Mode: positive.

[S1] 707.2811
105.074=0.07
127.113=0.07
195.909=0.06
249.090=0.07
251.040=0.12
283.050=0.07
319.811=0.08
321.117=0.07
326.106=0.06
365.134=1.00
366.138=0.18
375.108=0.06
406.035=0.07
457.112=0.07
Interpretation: Tentatively Di(propylene glycol) dibenzoate, CC(COCC(C)OC(=O)c1ccccc1)OC(=O)c1ccccc1 (C20H22O5, [2M+Na]+). This ion alone may not settle the call. Confidence 0.53. Elutes at 1.1 min.
Fragment ions: m/z 127.113 C8H15O+; m/z 251.040 C8H11O9+; m/z 375.108 C19H19O8+

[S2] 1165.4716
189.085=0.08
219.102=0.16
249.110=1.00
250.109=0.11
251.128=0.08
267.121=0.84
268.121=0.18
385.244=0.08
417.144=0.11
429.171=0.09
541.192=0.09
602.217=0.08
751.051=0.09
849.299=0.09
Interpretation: [2M+H]+ of C28H38O13; probably Lyoniresinol 9'-glucoside, COc1cc(C2c3c(cc(OC)c(O)c3OC)CC(CO)C2COC2OC(CO)C(O)C(O)C2O)cc(OC)c1O or a near isomer. This ion alone may not settle the call. Confidence 0.87. Elutes at 2.7 min.
Fragment ions: m/z 219.102 C13H15O3+; m/z 249.110 C14H17O4+; m/z 251.128 C14H19O4+; m/z 267.121 C14H19O5+; m/z 385.244 C17H37O9+; m/z 417.144 C29H21O3+; m/z 849.299 C37H53O22+

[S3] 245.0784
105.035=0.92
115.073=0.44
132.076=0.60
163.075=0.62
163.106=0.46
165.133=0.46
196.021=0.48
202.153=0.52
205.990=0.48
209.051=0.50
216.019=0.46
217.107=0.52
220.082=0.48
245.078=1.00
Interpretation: Ion formula probably C12H14NaO4+. This ion alone may not settle the call. Elutes at 4.6 min.

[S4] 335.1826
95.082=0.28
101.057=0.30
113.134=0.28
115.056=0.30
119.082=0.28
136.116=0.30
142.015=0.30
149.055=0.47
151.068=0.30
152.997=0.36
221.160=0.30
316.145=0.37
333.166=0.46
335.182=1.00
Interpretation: Ion formula probably C17H28NaO5+. This ion alone may not settle the call. Elutes at 4.7 min.

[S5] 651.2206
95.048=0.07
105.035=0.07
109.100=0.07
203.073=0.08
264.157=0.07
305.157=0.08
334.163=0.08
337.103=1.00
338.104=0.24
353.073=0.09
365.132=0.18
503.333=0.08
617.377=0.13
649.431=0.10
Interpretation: Tentatively Diethylene glycol dibenzoate, O=C(OCCOCCOC(=O)c1ccccc1)c1ccccc1 (C18H18O5, [2M+Na]+). This ion alone may not settle the call. Confidence 0.50. Elutes at 6.2 min.
Fragment ions: m/z 353.073 C21H14NaO4+

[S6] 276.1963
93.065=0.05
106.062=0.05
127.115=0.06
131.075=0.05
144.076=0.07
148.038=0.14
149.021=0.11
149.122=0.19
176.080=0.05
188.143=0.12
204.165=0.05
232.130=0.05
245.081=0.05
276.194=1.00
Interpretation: Ion formula probably C17H26NO2+. Elutes at 6.4 min.

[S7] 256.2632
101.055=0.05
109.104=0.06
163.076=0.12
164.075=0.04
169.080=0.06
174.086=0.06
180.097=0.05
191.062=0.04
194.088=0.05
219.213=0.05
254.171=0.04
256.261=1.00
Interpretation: Ion formula probably C16H34NO+. This spectrum alone may not be enough to confirm it. Elutes at 7.1 min.

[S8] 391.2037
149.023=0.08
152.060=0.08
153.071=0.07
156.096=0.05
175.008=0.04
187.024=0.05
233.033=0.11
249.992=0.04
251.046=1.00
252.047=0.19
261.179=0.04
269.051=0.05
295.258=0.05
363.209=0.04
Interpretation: [M+H]+ of C22H31O4P; probably Isodecyl diphenyl phosphate, CC(C)CCCCCCCOP(=O)(Oc1ccccc1)Oc1ccccc1 or a near isomer. Confidence 0.74. Elutes at 7.4 min.
Fragment ions: m/z 153.071 C12H9+; m/z 233.033 C12H10O3P+; m/z 251.046 C12H12O4P+; m/z 363.209 C21H32O3P+
Structure candidates for C22H31O4P [M+H]+, most likely first: Isodecyl diphenyl phosphate, CC(C)CCCCCCCOP(=O)(Oc1ccccc1)Oc1ccccc1 42%; decyl diphenyl phosphate, CCCCCCCCCCOP(=O)(Oc1ccccc1)Oc1ccccc1 5%; other 53%

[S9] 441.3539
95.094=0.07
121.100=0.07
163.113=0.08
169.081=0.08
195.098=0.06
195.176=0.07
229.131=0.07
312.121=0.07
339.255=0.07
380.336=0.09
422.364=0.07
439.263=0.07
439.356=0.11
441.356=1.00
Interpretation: Ion formula probably C24H50NaO5+. This ion alone may not settle the call. Elutes at 8.1 min.

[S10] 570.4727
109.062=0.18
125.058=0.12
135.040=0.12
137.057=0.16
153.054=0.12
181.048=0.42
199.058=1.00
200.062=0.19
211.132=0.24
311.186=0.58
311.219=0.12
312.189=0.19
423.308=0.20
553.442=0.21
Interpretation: Ion formula probably C33H64NO6+. Confidence 0.59. Elutes at 8.4 min.
Fragment ions: m/z 125.058 C7H9O2+; m/z 137.057 C8H9O2+; m/z 153.054 C8H9O3+; m/z 181.048 C9H9O4+; m/z 199.058 C9H11O5+; m/z 211.132 C12H19O3+; m/z 311.219 C18H31O4+; m/z 553.442 C33H61O6+

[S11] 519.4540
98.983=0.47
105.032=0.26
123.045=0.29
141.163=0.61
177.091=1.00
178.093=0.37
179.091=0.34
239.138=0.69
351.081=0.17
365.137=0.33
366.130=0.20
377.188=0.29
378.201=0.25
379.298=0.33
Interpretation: Ion formula probably C30H64O4P+. Much of the strong signal is not assigned to this ion. Elutes at 9.4 min.

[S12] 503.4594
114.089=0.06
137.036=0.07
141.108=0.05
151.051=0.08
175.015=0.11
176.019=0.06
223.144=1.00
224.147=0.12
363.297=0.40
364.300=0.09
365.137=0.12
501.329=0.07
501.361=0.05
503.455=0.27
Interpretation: Ion formula probably C30H64O3P+. A better scan would help confirm this. Confidence 0.72. Elutes at 9.6 min.
Fragment ions: m/z 151.051 C5H12O3P+; m/z 223.144 C10H24O3P+; m/z 363.297 C20H44O3P+; m/z 503.455 precursor
Structure candidates for C30H63O3P [M+H]+, most likely first: tris-decyl phosphite, CCCCCCCCCCOP(OCCCCCCCCCC)OCCCCCCCCCC 29%; tris(8-methylnonyl) phosphite, CC(C)CCCCCCCOP(OCCCCCCCC(C)C)OCCCCCCCC(C)C 10%; other 61%

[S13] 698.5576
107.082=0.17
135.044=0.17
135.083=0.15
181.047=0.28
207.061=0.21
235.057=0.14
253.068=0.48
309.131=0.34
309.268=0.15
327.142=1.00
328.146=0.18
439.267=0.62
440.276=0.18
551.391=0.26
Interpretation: Likely formula C40H72O8 ([M+NH4]+, ion C40H76NO8+). A better scan would help confirm this. Confidence 0.71. Elutes at 9.8 min.
Fragment ions: m/z 135.044 C8H7O2+; m/z 181.047 C9H9O4+; m/z 235.057 C12H11O5+; m/z 253.068 C12H13O6+; m/z 309.131 C16H21O6+; m/z 327.142 C16H23O7+

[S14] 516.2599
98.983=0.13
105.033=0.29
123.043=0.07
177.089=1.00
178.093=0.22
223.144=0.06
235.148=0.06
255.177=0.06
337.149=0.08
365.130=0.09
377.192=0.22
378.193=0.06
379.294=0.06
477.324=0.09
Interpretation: Likely formula C28H34O8 ([M+NH4]+, ion C28H38NO8+). A better scan would help confirm this. Confidence 0.85. Elutes at 9.8 min.
Fragment ions: m/z 105.033 C7H5O+; m/z 123.043 C7H7O2+; m/z 177.089 C11H13O2+; m/z 235.148 C18H19+; m/z 377.192 C21H29O6+

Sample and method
Organism: Homo sapiens
Acquired on: maXis
Preparation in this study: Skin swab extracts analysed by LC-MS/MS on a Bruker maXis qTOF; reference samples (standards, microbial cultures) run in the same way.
Run details: material: skin swab
Data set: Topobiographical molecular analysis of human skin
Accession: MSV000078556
